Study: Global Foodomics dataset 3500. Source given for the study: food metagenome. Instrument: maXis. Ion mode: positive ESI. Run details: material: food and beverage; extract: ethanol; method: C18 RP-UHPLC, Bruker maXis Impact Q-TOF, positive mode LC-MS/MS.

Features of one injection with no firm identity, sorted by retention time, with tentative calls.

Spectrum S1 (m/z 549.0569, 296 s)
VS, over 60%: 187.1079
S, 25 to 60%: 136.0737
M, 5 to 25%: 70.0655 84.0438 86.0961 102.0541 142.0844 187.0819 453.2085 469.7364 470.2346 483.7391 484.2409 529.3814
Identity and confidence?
Low-mass fragments fit 102.0541 C4H8NO2+, 86.0961 C5H12N+, 70.0655 C4H8N+. No formula scored well. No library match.

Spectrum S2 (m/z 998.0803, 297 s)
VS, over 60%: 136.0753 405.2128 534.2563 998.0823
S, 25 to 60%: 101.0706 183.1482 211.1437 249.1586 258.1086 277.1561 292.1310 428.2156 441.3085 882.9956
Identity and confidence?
Low-mass fragments fit 101.0706 C4H9N2O+. No formula scored well. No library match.

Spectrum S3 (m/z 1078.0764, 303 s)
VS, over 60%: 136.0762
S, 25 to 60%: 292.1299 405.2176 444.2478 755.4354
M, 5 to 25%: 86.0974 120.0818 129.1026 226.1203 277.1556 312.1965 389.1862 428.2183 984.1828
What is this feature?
Low-mass fragments fit 120.0818 C8H10N+, 86.0974 C5H12N+. No formula scored well. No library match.

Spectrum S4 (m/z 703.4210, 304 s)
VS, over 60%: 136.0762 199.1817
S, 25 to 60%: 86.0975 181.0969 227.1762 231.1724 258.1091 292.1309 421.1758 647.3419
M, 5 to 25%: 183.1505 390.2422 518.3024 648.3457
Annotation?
Low-mass fragments fit 86.0975 C5H12N+. No formula scored well. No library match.

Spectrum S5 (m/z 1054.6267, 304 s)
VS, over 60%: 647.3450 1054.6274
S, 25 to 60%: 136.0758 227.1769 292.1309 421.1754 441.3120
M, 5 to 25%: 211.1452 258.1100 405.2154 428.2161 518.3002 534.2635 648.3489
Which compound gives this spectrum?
No formula scored well. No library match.

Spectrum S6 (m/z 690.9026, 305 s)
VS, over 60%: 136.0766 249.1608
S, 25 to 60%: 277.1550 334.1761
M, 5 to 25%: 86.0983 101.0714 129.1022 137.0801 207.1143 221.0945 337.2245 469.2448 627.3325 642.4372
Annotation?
Low-mass fragments fit 136.0766 C8H10NO+, 101.0714 C4H9N2O+. No formula scored well. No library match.

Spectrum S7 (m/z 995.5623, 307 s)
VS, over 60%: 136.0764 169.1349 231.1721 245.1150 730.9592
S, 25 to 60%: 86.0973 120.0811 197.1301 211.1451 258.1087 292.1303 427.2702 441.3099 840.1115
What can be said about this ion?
Low-mass fragments fit 136.0764 C8H10NO+, 120.0811 C8H10N+, 86.0973 C5H12N+. No formula scored well. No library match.

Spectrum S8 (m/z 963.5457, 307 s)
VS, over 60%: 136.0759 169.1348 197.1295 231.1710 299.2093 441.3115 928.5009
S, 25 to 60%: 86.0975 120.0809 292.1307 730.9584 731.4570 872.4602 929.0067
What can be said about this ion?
Low-mass fragments fit 169.1348 C9H17N2O+, 120.0809 C8H10N+, 86.0975 C5H12N+. No formula scored well. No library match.

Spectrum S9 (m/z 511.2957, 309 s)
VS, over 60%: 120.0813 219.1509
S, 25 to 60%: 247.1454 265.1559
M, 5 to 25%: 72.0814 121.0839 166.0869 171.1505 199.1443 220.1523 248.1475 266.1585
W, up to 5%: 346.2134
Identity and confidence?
Ion formula C28H39N4O5+; adduct and structure open. (p = 1.00).
Peak formulas, by exact mass: m/z 265.1559 C14H21N2O3+; m/z 247.1454 C14H19N2O2+; m/z 199.1443 C10H19N2O2+; m/z 166.0869 C9H12NO2+; m/z 120.0813 C8H10N+; m/z 72.0814 C4H10N+

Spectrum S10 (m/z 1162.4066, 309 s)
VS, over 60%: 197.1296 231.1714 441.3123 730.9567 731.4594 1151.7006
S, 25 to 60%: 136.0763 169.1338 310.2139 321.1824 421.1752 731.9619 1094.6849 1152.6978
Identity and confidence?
Low-mass fragments fit 136.0763 C8H10NO+. No formula scored well. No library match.

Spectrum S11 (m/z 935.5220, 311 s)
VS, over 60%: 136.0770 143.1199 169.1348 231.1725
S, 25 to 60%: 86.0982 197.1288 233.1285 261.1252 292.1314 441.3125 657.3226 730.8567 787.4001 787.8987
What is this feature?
Low-mass fragments fit 169.1348 C9H17N2O+. No formula scored well. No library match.

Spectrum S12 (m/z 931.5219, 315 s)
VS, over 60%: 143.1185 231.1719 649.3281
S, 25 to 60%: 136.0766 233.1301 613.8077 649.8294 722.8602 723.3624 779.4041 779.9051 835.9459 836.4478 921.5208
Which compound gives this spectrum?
Low-mass fragments fit 143.1185 C7H15N2O+, 136.0766 C8H10NO+. No formula scored well. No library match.

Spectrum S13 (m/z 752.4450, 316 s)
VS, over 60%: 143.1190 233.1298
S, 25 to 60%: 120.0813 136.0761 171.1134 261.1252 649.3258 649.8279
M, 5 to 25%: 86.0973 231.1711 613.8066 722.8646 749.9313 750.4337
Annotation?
Low-mass fragments fit 143.1190 C7H15N2O+, 120.0813 C8H10N+, 86.0973 C5H12N+. No formula scored well. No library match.

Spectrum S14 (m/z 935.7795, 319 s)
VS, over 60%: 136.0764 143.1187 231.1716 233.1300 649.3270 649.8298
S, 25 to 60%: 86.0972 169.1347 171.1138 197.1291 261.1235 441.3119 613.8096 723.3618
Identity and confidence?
Low-mass fragments fit 169.1347 C9H17N2O+, 143.1187 C7H15N2O+, 136.0764 C8H10NO+, 86.0972 C5H12N+. No formula scored well. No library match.

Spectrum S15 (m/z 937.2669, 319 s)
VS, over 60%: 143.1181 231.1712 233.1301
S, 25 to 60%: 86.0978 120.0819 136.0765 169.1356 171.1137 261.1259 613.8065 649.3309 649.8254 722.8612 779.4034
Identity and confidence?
Low-mass fragments fit 136.0765 C8H10NO+, 120.0819 C8H10N+. No formula scored well. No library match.

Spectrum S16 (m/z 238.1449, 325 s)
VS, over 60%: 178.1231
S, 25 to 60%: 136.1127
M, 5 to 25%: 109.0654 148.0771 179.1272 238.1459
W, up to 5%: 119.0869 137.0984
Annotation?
C13H20NO3+; most likely C13H19NO3 as [M+H]+. No structure assigned. (p = 0.86).
Peak formulas, by exact mass: m/z 238.1459 precursor; m/z 178.1231 C11H16NO+; m/z 136.1127 C9H14N+; m/z 109.0654 C7H9O+

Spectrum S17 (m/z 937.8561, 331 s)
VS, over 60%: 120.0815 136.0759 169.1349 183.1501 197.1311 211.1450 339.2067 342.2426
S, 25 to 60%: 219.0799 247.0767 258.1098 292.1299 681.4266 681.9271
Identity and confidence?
Low-mass fragments fit 120.0815 C8H10N+. No formula scored well. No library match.

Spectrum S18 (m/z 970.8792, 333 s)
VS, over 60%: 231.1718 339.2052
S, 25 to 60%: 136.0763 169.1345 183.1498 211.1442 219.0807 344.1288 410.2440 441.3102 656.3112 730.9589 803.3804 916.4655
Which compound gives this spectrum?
Low-mass fragments fit 169.1345 C9H17N2O+, 136.0763 C8H10NO+. No formula scored well. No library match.

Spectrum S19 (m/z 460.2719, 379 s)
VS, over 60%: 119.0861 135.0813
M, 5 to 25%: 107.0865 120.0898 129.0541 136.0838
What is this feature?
Low-mass fragments fit 135.0813 C9H11O+, 119.0861 C9H11+, 107.0865 C8H11+. No formula scored well. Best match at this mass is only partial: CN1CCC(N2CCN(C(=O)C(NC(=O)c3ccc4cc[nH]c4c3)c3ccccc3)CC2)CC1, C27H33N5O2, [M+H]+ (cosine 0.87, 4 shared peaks).

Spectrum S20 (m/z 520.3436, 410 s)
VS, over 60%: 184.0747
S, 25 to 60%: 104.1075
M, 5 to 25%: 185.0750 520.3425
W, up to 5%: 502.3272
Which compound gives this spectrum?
C26H51NO7P+; most likely C26H50NO7P as [M+H]+. No structure assigned. Class: Glycerophospholipids. (p = 0.98).
Peak formulas, by exact mass: m/z 520.3425 precursor; m/z 502.3272 C26H49NO6P+; m/z 104.1075 C5H14NO+

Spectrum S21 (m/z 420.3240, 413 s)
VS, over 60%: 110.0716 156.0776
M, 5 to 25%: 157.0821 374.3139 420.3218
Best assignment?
Tentatively the lipid FA 18:1 amide of histidine (C24H41N3O3, [M+H]+). (p = 0.59).
Peak formulas, by exact mass: m/z 420.3218 precursor; m/z 374.3139 C23H40N3O+; m/z 110.0716 C5H8N3+

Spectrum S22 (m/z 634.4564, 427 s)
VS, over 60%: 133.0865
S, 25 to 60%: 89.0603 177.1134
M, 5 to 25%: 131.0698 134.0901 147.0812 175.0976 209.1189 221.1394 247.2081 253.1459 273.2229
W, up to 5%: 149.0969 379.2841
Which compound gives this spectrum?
[M+NH4]+ of C33H60O10; best candidate, uncertain: Nonoxynol-9, CCCCCCCCCc1ccc(OCCOCCOCCOCCOCCOCCOCCOCCOCCO)cc1. A better scan would help confirm this. (p = 0.53).
Possible structures for C33H60O10 [M+NH4]+ (probability): Nonoxynol-9, CCCCCCCCCc1ccc(OCCOCCOCCOCCOCCOCCOCCOCCOCCO)cc1, p=0.53; none of these, p=0.47
Peak formulas, by exact mass: m/z 273.2229 C19H29O+; m/z 221.1394 C10H21O5+; m/z 177.1134 C8H17O4+; m/z 175.0976 C8H15O4+; m/z 149.0969 C10H13O+; m/z 147.0812 C10H11O+; m/z 133.0865 C6H13O3+; m/z 131.0698 C6H11O3+; m/z 89.0603 C4H9O2+

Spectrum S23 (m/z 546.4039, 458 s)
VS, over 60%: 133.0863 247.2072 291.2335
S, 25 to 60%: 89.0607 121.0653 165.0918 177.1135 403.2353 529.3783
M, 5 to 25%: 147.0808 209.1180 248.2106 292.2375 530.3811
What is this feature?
[M+NH4]+ of C29H52O8; a weak lead is CCCCCCCCCc1ccc(OCCOCCOCCOCCOCCOCCOCCO)cc1 or something close to it. (p = 0.51).
Possible structures for C29H52O8 [M+NH4]+ (probability): CCCCCCCCCc1ccc(OCCOCCOCCOCCOCCOCCOCCO)cc1, p=0.21; CCCCCCC(C)(C)c1ccc(OCCOCCOCCOCCOCCOCCOCCO)cc1, p=0.17; none of these, p=0.62
Peak formulas, by exact mass: m/z 403.2353 C20H35O8+; m/z 291.2335 C19H31O2+; m/z 247.2072 C17H27O+; m/z 209.1180 C12H17O3+; m/z 165.0918 C10H13O2+; m/z 147.0808 C10H11O+; m/z 121.0653 C8H9O+

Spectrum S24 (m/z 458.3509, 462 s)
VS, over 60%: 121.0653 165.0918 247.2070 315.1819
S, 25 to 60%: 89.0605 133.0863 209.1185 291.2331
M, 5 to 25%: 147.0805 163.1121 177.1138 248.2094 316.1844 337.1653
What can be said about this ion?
C25H48NO6+; most likely C25H44O6 as [M+NH4]+. No structure assigned. A better scan would help confirm this. (p = 0.73).
Possible structures for C25H44O6 [M+NH4]+ (probability): CCCCCCC(C)(C)c1ccc(OCCOCCOCCOCCOCCO)cc1, p=0.20; CCCCCCCCCc1ccc(OCCOCCOCCOCCOCCO)cc1, p=0.10; none of these, p=0.70
Peak formulas, by exact mass: m/z 315.1819 C16H27O6+; m/z 247.2070 C17H27O+; m/z 209.1185 C12H17O3+; m/z 165.0918 C10H13O2+; m/z 163.1121 C11H15O+; m/z 147.0805 C10H11O+; m/z 121.0653 C8H9O+

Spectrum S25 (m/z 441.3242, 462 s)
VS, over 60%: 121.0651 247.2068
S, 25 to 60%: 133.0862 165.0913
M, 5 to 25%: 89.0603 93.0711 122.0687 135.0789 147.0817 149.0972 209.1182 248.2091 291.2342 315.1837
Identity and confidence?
Ion formula probably C25H45O6+. A better scan would help confirm this. (p = 0.70).
Possible structures for C25H44O6 [M+H]+ (probability): CCCCCCCCCc1ccc(OCCOCCOCCOCCOCCO)cc1, p=0.13; CCCCCCC(C)(C)c1ccc(OCCOCCOCCOCCOCCO)cc1, p=0.06; none of these, p=0.81
Peak formulas, by exact mass: m/z 247.2068 C17H27O+; m/z 209.1182 C12H17O3+; m/z 165.0913 C10H13O2+; m/z 149.0972 C10H13O+; m/z 147.0817 C10H11O+; m/z 135.0789 C9H11O+; m/z 121.0651 C8H9O+; m/z 93.0711 C7H9+

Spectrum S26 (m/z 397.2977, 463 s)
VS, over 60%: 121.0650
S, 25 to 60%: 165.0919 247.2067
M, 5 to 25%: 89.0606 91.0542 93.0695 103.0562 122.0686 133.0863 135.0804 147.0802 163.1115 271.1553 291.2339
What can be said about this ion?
Ion formula probably C23H41O5+. A better scan would help confirm this. (p = 0.64).
Possible structures for C23H40O5 [M+H]+ (probability): CCCCCCC(C)(C)c1ccc(OCCOCCOCCOCCO)cc1, p=0.14; nonoxynol 4, CCCCCCCCCc1ccc(OCCOCCOCCOCCO)cc1, p=0.10; none of these, p=0.76
Peak formulas, by exact mass: m/z 291.2339 C19H31O2+; m/z 271.1553 C14H23O5+; m/z 247.2067 C17H27O+; m/z 165.0919 C10H13O2+; m/z 163.1115 C11H15O+; m/z 147.0802 C10H11O+; m/z 135.0804 C9H11O+; m/z 121.0650 C8H9O+; m/z 93.0695 C7H9+; m/z 91.0542 C7H7+

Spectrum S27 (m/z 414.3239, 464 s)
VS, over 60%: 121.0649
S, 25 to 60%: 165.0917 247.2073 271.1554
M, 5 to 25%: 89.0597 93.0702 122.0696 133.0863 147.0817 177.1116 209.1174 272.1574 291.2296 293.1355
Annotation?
C23H44NO5+; most likely C23H40O5 as [M+NH4]+. No structure assigned. (p = 0.97).
Possible structures for C23H40O5 [M+NH4]+ (probability): CCCCCCC(C)(C)c1ccc(OCCOCCOCCOCCO)cc1, p=0.30; none of these, p=0.70
Peak formulas, by exact mass: m/z 271.1554 C14H23O5+; m/z 209.1174 C12H17O3+; m/z 165.0917 C10H13O2+; m/z 121.0649 C8H9O+; m/z 93.0702 C7H9+

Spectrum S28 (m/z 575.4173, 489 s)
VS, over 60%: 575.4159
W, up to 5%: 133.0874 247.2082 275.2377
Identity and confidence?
Ion formula probably C35H59O4S+. A better scan would help confirm this. (p = 0.76).
Peak formulas, by exact mass: m/z 575.4159 precursor; m/z 247.2082 C14H31OS+

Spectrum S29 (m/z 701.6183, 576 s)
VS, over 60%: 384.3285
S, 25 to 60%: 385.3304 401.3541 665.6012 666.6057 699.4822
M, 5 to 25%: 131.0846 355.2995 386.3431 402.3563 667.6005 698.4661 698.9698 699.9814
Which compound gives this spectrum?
Ion formula probably C44H81N2O4+. Class: Fatty Acyls. (p = 0.67).
Possible structures for C44H80N2O4 [M+H]+ (probability): CCCCCCC(O)CCCCCCCCCCC(=O)NCc1cccc(CNC(=O)CCCCCCCCCCC(O)CCCCCC)c1, p=0.28; CCCCCCC(O)CCCCCCCCCCC(=O)NCc1ccc(CNC(=O)CCCCCCCCCCC(O)CCCCCC)cc1, p=0.17; CCCCCCCC(O)CCCCCCCCCC(=O)NCc1cccc(CNC(=O)CCCCCCCCCC(O)CCCCCCC)c1, p=0.03; none of these, p=0.52
Peak formulas, by exact mass: m/z 665.6012 C44H77N2O2+; m/z 401.3541 C26H45N2O+; m/z 386.3431 C26H44NO+; m/z 384.3285 C26H42NO+; m/z 355.2995 C25H39O+; m/z 131.0846 C10H11+
